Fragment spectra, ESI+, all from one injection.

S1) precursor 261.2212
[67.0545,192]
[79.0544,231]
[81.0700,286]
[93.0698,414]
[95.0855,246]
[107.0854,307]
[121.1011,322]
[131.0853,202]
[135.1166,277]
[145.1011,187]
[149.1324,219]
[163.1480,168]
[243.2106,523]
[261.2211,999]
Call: A weak lead: FA 18:3, C18H30O2, [M+H-H2O]+. Elutes at 453 s.
Assigned peaks: 67.0545 C5H7+ (loss of C13H22O); 79.0544 C6H7+ (loss of C12H22O); 81.0700 C6H9+ (loss of C12H20O); 93.0698 C7H9+ (loss of C11H20O); 95.0855 C7H11+ (loss of C11H18O); 107.0854 C8H11+ (loss of C10H18O); 131.0853 C10H11+ (loss of C8H18O); 135.1166 C10H15+ (loss of C8H14O); 145.1011 C11H13+ (loss of C7H16O); 149.1324 C11H17+ (loss of C7H12O); 163.1480 C12H19+ (loss of C6H10O); 243.2106 C18H27+ (loss of H2O); 261.2211 C18H29O+ precursor

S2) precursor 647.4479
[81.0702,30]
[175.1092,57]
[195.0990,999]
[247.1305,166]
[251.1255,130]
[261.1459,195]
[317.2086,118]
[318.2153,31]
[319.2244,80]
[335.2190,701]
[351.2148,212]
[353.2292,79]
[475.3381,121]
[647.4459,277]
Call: Ion formula probably C36H64NaO8+. This scan alone may not settle the call. Elutes at 450 s.
Assigned peaks: 175.1092 C10H16NaO+; 195.0990 C9H16NaO3+; 247.1305 C13H20NaO3+; 251.1255 C12H20NaO4+; 261.1459 C14H22NaO3+; 317.2086 C18H30NaO3+; 319.2244 C18H32NaO3+; 335.2190 C18H32NaO4+; 351.2148 C18H32NaO5+; 353.2292 C18H34NaO5+; 475.3381 C27H48NaO5+ (loss of C9H16O3); 647.4459 C36H64NaO8+ precursor

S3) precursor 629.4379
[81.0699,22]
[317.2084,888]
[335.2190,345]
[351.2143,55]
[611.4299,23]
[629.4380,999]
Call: C36H62NaO7+; most likely C36H62O7 as [M+Na]+. No structure assigned. Elutes at 459 s.
Assigned peaks: 317.2084 C18H30NaO3+; 335.2190 C18H32NaO4+; 351.2143 C18H32NaO5+; 629.4380 C36H62NaO7+ precursor

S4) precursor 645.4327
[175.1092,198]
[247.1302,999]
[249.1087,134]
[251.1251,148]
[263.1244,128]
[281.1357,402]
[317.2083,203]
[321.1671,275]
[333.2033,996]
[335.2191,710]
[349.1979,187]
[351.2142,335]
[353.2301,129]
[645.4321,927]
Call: C36H62NaO8+; most likely C36H62O8 as [M+Na]+. No structure assigned. Elutes at 450 s.
Assigned peaks: 175.1092 C10H16NaO+; 247.1302 C13H20NaO3+; 249.1087 C12H18NaO4+; 251.1251 C12H20NaO4+; 263.1244 C13H20NaO4+; 281.1357 C13H22NaO5+; 317.2083 C18H30NaO3+; 321.1671 C16H26NaO5+; 333.2033 C18H30NaO4+; 335.2191 C18H32NaO4+; 349.1979 C18H30NaO5+; 351.2142 C18H32NaO5+; 353.2301 C18H34NaO5+; 645.4321 C36H62NaO8+ precursor

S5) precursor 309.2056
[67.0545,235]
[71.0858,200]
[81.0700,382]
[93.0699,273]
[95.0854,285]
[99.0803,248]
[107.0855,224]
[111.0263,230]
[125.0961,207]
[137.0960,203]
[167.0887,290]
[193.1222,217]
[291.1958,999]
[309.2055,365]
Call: A weak lead: FA 18:4;O2, C18H28O4, [M+H]+. Elutes at 467 s.
Assigned peaks: 67.0545 C5H7+; 71.0858 C5H11+; 81.0700 C6H9+; 93.0699 C7H9+; 95.0854 C7H11+; 99.0803 C6H11O+; 107.0855 C8H11+; 125.0961 C8H13O+ (loss of C10H16O3); 137.0960 C9H13O+ (loss of C9H16O3); 193.1222 C12H17O2+ (loss of C6H12O2); 291.1958 C18H27O3+ (loss of H2O); 309.2055 C18H29O4+ precursor

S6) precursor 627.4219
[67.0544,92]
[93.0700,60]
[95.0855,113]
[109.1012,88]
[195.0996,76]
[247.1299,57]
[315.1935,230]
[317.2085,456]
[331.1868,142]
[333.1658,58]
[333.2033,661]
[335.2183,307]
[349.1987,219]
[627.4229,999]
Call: Ion formula probably C36H60NaO7+. Elutes at 473 s.
Assigned peaks: 67.0544 C5H7+; 93.0700 C7H9+; 95.0855 C7H11+; 109.1012 C8H13+; 195.0996 C9H16NaO3+; 247.1299 C13H20NaO3+; 315.1935 C18H28NaO3+; 317.2085 C18H30NaO3+; 331.1868 C18H28NaO4+; 333.2033 C18H30NaO4+; 335.2183 C18H32NaO4+; 349.1987 C18H30NaO5+; 627.4229 C36H60NaO7+ precursor

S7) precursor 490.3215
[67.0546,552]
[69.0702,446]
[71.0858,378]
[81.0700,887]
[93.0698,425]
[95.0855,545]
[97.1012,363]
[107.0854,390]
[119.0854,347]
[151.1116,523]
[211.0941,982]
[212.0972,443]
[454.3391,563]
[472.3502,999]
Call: By mass alone: 151.1116 C10H15O+, 119.0854 C9H11+, 107.0854 C8H11+, 97.1012 C7H13+, 95.0855 C7H11+, 93.0698 C7H9+, 81.0700 C6H9+, 71.0858 C5H11+, 69.0702 C5H9+, 67.0546 C5H7+. Elutes at 457 s.

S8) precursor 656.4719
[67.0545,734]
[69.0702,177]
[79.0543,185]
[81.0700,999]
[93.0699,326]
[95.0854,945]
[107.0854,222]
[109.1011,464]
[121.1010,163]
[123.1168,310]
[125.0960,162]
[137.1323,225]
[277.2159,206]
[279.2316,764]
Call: Ion formula probably C36H66NO9+. Elutes at 465 s.
Assigned peaks: 67.0545 C5H7+; 69.0702 C5H9+; 79.0543 C6H7+; 81.0700 C6H9+; 93.0699 C7H9+; 95.0854 C7H11+; 107.0854 C8H11+; 109.1011 C8H13+; 123.1168 C9H15+; 125.0960 C8H13O+; 137.1323 C10H17+; 277.2159 C18H29O2+; 279.2316 C18H31O2+

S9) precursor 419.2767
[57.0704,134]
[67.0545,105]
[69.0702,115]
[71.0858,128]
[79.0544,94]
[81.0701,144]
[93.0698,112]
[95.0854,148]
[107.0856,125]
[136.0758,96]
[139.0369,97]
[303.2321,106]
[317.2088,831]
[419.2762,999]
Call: C23H40NaO5+; most likely C23H40O5 as [M+Na]+. No structure assigned. This scan alone may not settle the call. Elutes at 443 s.
Assigned peaks: 57.0704 C4H9+; 67.0545 C5H7+; 69.0702 C5H9+; 71.0858 C5H11+; 79.0544 C6H7+; 81.0701 C6H9+; 93.0698 C7H9+; 95.0854 C7H11+; 107.0856 C8H11+; 139.0369 C5H8NaO3+; 303.2321 C20H31O2+ (loss of C3H9NaO3); 317.2088 C18H30NaO3+ (loss of C5H10O2); 419.2762 C23H40NaO5+ precursor

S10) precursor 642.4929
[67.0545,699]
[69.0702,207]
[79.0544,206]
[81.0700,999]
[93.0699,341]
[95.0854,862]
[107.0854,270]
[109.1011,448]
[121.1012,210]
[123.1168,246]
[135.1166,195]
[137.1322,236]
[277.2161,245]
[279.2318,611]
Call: Candidate ion formulas, none certain: C36H68NO8+ (97% of fragment height). Under C36H68NO8+: assigned ions: 279.2318 C18H31O2+, 277.2161 C18H29O2+, 137.1322 C10H17+, 135.1166 C10H15+, 123.1168 C9H15+, 109.1011 C8H13+, 107.0854 C8H11+, 95.0854 C7H11+, 93.0699 C7H9+, 81.0700 C6H9+, 79.0544 C6H7+, 69.0702 C5H9+, 67.0545 C5H7+. Elutes at 463 s.

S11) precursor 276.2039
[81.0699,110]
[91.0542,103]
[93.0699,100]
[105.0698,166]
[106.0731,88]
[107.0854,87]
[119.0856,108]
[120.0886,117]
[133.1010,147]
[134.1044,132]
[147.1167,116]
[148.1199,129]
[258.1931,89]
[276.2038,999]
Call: Ion formula C18H27O2+; adduct and structure open. The selected precursor is its M+1 isotope peak. Elutes at 445 s.

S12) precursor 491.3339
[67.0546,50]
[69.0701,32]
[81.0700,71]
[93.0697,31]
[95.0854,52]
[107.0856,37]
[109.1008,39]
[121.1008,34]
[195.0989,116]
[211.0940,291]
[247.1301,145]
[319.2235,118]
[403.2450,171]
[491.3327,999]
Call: Ion formula probably C27H48NaO6+. Elutes at 464 s.
Assigned peaks: 67.0546 C5H7+; 69.0701 C5H9+; 81.0700 C6H9+; 93.0697 C7H9+; 95.0854 C7H11+; 107.0856 C8H11+; 109.1008 C8H13+; 195.0989 C9H16NaO3+; 211.0940 C9H16NaO4+; 247.1301 C13H20NaO3+; 319.2235 C18H32NaO3+ (loss of C9H16O3); 403.2450 C22H36NaO5+ (loss of C5H12O); 491.3327 C27H48NaO6+ precursor

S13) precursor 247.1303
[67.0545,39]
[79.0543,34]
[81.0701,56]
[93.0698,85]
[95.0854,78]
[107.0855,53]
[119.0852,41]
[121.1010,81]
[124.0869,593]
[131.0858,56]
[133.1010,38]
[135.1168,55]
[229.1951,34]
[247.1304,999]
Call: Ion formula C13H20NaO3+; adduct and structure open. This ion alone may not settle the call. Elutes at 452 s.

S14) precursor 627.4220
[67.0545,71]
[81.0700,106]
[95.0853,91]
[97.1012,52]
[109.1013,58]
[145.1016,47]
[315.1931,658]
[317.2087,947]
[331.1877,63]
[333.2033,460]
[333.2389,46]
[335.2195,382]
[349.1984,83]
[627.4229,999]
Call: Ion formula probably C36H60NaO7+. Elutes at 450 s.
Assigned peaks: 67.0545 C5H7+; 81.0700 C6H9+; 95.0853 C7H11+; 97.1012 C7H13+; 109.1013 C8H13+; 145.1016 C11H13+; 315.1931 C18H28NaO3+; 317.2087 C18H30NaO3+; 331.1877 C18H28NaO4+; 333.2033 C18H30NaO4+; 333.2389 C19H34NaO3+; 335.2195 C18H32NaO4+; 349.1984 C18H30NaO5+; 627.4229 C36H60NaO7+ precursor

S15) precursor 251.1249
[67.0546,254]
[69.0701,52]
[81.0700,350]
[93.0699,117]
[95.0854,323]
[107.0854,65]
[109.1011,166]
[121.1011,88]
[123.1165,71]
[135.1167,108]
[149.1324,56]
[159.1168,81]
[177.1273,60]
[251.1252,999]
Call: C12H20NaO4+; most likely C12H20O4 as [M+Na]+. No structure assigned. Elutes at 459 s.
Assigned peaks: 67.0546 C5H7+ (loss of C7H13NaO4); 69.0701 C5H9+ (loss of C7H11NaO4); 81.0700 C6H9+ (loss of C6H11NaO4); 93.0699 C7H9+ (loss of C5H11NaO4); 95.0854 C7H11+ (loss of C5H9NaO4); 107.0854 C8H11+ (loss of C4H9NaO4); 109.1011 C8H13+ (loss of C4H7NaO4); 123.1165 C9H15+ (loss of C3H5NaO4); 135.1167 C10H15+ (loss of C2H5NaO4); 149.1324 C11H17+ (loss of CH3NaO4); 159.1168 C12H15+ (loss of H5NaO4); 177.1273 C12H17O+ (loss of H3NaO3); 251.1252 C12H20NaO4+ precursor

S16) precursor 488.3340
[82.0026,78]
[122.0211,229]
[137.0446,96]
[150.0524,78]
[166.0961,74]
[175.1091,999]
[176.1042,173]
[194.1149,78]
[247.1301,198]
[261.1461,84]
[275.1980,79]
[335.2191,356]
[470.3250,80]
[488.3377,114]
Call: Ion formula probably C27H47NNaO5+. This ion alone may not settle the call. Elutes at 463 s.
Assigned peaks: 122.0211 C4H5NNaO2+; 137.0446 C4H9O5+; 150.0524 C6H9NNaO2+; 175.1091 C10H16NaO+; 176.1042 C9H15NNaO+; 194.1149 C9H17NNaO2+; 247.1301 C13H20NaO3+; 261.1461 C14H22NaO3+; 275.1980 C16H28NaO2+; 335.2191 C18H32NaO4+ (loss of C9H15NO); 470.3250 C27H45NNaO4+ (loss of H2O); 488.3377 C27H47NNaO5+ precursor

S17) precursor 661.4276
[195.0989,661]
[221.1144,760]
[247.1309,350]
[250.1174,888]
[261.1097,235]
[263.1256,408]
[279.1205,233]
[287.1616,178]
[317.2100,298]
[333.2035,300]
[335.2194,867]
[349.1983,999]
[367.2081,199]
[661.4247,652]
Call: Ion formula probably C36H62NaO9+. This ion alone may not settle the call. Elutes at 445 s.
Assigned peaks: 195.0989 C9H16NaO3+; 221.1144 C11H18NaO3+; 247.1309 C13H20NaO3+; 261.1097 C13H18NaO4+; 263.1256 C13H20NaO4+; 279.1205 C13H20NaO5+; 287.1616 C16H24NaO3+; 317.2100 C20H29O3+; 333.2035 C18H30NaO4+; 335.2194 C18H32NaO4+; 349.1983 C18H30NaO5+; 367.2081 C18H32NaO6+; 661.4247 C36H62NaO9+ precursor

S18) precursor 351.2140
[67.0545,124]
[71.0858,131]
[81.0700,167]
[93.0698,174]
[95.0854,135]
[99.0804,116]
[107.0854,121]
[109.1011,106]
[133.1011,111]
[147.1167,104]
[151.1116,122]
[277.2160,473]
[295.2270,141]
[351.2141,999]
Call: Ion formula probably C18H32NaO5+. The call may need more than this one scan. Elutes at 454 s.
Assigned peaks: 67.0545 C5H7+; 71.0858 C5H11+; 81.0700 C6H9+; 93.0698 C7H9+; 95.0854 C7H11+; 99.0804 C6H11O+; 107.0854 C8H11+; 109.1011 C8H13+; 133.1011 C10H13+; 147.1167 C11H15+; 151.1116 C10H15O+; 277.2160 C18H29O2+ (loss of H3NaO3); 351.2141 C18H32NaO5+ precursor

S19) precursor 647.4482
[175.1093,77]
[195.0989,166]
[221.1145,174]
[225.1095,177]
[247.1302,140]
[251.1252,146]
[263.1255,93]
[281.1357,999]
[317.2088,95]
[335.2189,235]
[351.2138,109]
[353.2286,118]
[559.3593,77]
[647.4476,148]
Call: Ion formula probably C36H64NaO8+. This ion alone may not settle the call. Elutes at 472 s.
Assigned peaks: 175.1093 C10H16NaO+; 195.0989 C9H16NaO3+; 221.1145 C11H18NaO3+; 225.1095 C10H18NaO4+; 247.1302 C13H20NaO3+; 251.1252 C12H20NaO4+; 263.1255 C13H20NaO4+; 281.1357 C13H22NaO5+; 317.2088 C18H30NaO3+; 335.2189 C18H32NaO4+; 351.2138 C18H32NaO5+; 353.2286 C18H34NaO5+; 559.3593 C31H52NaO7+ (loss of C5H12O); 647.4476 C36H64NaO8+ precursor

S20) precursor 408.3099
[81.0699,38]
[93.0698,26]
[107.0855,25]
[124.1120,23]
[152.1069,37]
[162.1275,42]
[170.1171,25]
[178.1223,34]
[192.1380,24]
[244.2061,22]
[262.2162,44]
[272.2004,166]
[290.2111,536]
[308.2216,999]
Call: Ion formula probably C24H42NO4+. Elutes at 461 s.
Assigned peaks: 162.1275 C11H16N+; 262.2162 C17H28NO+ (loss of C7H14O3); 290.2111 C18H28NO2+ (loss of C6H14O2); 308.2216 C18H30NO3+ (loss of C6H12O)

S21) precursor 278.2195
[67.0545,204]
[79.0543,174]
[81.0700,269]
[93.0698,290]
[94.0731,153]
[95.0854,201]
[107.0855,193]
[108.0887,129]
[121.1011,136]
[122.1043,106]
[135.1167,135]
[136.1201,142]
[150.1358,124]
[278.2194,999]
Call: A weak lead: FA 18:3;O, C18H30O3, [M+H-H2O]+. The selected precursor is its M+1 isotope peak. Elutes at 455 s.

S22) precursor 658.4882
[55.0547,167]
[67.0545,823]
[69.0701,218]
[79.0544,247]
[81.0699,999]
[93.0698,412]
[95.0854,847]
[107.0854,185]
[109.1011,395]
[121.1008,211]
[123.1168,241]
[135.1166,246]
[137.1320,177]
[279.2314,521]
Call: Ion formula probably C36H68NO9+. This ion alone may not settle the call. Elutes at 457 s.
Assigned peaks: 55.0547 C4H7+; 67.0545 C5H7+; 69.0701 C5H9+; 79.0544 C6H7+; 81.0699 C6H9+; 93.0698 C7H9+; 95.0854 C7H11+; 107.0854 C8H11+; 109.1011 C8H13+; 123.1168 C9H15+; 135.1166 C10H15+; 137.1320 C10H17+; 279.2314 C18H31O2+

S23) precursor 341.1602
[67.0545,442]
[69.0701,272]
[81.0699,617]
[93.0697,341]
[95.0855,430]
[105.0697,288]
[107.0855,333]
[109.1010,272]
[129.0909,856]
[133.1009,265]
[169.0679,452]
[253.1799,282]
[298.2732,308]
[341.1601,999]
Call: By mass alone: 133.1009 C10H13+, 129.0909 C7H13O2+, 109.1010 C8H13+, 107.0855 C8H11+, 105.0697 C8H9+, 95.0855 C7H11+, 93.0697 C7H9+, 81.0699 C6H9+, 69.0701 C5H9+, 67.0545 C5H7+. Elutes at 446 s.

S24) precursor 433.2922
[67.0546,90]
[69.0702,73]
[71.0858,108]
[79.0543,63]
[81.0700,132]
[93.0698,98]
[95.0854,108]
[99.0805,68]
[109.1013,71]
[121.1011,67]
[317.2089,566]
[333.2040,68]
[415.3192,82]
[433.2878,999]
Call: By mass alone: 109.1013 C8H13+, 99.0805 C6H11O+, 95.0854 C7H11+, 93.0698 C7H9+, 81.0700 C6H9+, 79.0543 C6H7+, 71.0858 C5H11+, 69.0702 C5H9+, 67.0546 C5H7+. Candidate ion formulas, none certain: C24H42NaO5+ (87% of fragment height). Elutes at 471 s.

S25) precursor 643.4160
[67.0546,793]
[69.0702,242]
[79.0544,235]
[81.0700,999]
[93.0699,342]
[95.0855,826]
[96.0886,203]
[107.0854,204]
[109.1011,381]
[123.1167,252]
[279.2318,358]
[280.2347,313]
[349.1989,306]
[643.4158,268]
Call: Ion formula probably C36H60NaO8+. Elutes at 456 s.
Assigned peaks: 67.0546 C5H7+; 69.0702 C5H9+; 79.0544 C6H7+; 81.0700 C6H9+; 93.0699 C7H9+; 95.0855 C7H11+; 107.0854 C8H11+; 109.1011 C8H13+; 123.1167 C9H15+; 279.2318 C18H31O2+; 349.1989 C18H30NaO5+; 643.4158 C36H60NaO8+ precursor

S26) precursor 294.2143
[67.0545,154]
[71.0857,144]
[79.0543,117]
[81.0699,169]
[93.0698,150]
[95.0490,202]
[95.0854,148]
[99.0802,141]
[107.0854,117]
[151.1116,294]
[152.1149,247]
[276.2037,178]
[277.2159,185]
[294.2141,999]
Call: Ion formula C18H29O3+; adduct and structure open. Class: Fatty Acyls. The selected precursor is its M+1 isotope peak. Elutes at 461 s.

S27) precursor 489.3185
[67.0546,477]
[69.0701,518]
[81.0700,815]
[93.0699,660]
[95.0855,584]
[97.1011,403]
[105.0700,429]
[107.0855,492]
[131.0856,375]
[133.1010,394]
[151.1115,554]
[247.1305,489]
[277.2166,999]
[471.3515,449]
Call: Ion formula probably C27H46NaO6+. This ion alone may not settle the call. Elutes at 470 s.
Assigned peaks: 67.0546 C5H7+; 69.0701 C5H9+; 81.0700 C6H9+; 93.0699 C7H9+; 95.0855 C7H11+; 97.1011 C7H13+; 105.0700 C8H9+; 107.0855 C8H11+; 131.0856 C10H11+; 133.1010 C10H13+; 151.1115 C10H15O+; 247.1305 C13H20NaO3+; 277.2166 C18H29O2+

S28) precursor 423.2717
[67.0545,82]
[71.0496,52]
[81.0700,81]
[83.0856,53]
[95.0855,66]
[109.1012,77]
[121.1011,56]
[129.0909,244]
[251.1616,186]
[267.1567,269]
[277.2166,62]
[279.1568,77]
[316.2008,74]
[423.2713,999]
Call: Ion formula probably C22H40NaO6+. This ion alone may not settle the call. Elutes at 443 s.
Assigned peaks: 67.0545 C5H7+; 71.0496 C4H7O+; 81.0700 C6H9+; 83.0856 C6H11+; 95.0855 C7H11+; 109.1012 C8H13+; 129.0909 C7H13O2+; 251.1616 C13H24NaO3+ (loss of C9H16O3); 267.1567 C13H24NaO4+ (loss of C9H16O2); 277.2166 C18H29O2+ (loss of C4H11NaO4); 279.1568 C14H24NaO4+ (loss of C8H16O2); 423.2713 C22H40NaO6+ precursor

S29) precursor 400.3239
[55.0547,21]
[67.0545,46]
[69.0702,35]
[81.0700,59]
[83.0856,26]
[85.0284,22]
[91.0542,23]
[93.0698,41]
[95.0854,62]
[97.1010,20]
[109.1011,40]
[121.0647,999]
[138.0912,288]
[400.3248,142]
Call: Candidate ion formulas, none certain: C23H46NO2S+ (100% of fragment height). Top candidate: [M+H]+ of C23H45NO2S. Under C23H46NO2S+: fragments: 138.0912 C8H12NO+, 121.0647 C8H9O+, 95.0854 C7H11+, 93.0698 C7H9+, 81.0700 C6H9+, 67.0545 C5H7+. Elutes at 461 s.

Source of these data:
Source given for the study: environmental samples
Instrument: Q Exactive
Method: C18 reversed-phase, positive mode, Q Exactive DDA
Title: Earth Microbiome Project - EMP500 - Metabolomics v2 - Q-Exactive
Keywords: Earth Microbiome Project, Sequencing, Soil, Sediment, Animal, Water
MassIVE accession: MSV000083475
